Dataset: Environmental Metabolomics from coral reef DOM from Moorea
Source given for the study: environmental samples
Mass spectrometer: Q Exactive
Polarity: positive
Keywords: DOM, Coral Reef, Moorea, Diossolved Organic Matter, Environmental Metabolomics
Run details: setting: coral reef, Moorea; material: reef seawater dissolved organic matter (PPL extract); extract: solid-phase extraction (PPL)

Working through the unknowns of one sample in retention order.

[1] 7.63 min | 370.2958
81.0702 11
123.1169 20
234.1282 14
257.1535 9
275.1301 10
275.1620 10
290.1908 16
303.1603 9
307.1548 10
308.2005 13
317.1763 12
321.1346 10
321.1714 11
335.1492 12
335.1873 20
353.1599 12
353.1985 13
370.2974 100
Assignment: Ion formula probably C21H40NO4+. This scan alone may not settle the call.

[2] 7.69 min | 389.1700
81.0701 6 C6H9+
95.0492 6 C6H7O+
105.0700 6 C8H9+
107.0856 6 C8H11+
145.1013 6 C11H13+
169.1009 6 C13H13+
213.1026 7 C13H13N2O+
227.1185 13 C14H15N2O+
241.0966 6 C14H13N2O2+
255.1133 84 C15H15N2O2+
283.1078 45 C16H15N2O3+
287.1392 100 C16H19N2O3+
311.1643 6
315.1334 26 C17H19N2O4+
329.1489 37 C18H21N2O4+
357.1398 14
361.1759 35 C19H25N2O5+
371.1901 8
Assignment: C20H25N2O6+; most likely C20H24N2O6 as [M+H]+. No structure assigned.

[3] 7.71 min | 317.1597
97.0649 20 C6H9O+
99.0442 9 C5H7O2+
109.1013 7 C8H13+
123.0442 12 C7H7O2+
137.0599 8 C8H9O2+
141.0547 100 C7H9O3+
155.0706 8 C8H11O3+
159.0654 34 C7H11O4+
183.0657 7 C9H11O4+
187.0603 82 C8H11O5+
195.1381 8 C12H19O2+
197.1172 19 C11H17O3+
225.1113 9
239.1270 15
243.1228 98 C12H19O5+
253.1425 8
257.1380 33 C13H21O5+
285.1320 16
Assignment: C15H25O7+; most likely C15H24O7 as [M+H]+. No structure assigned.
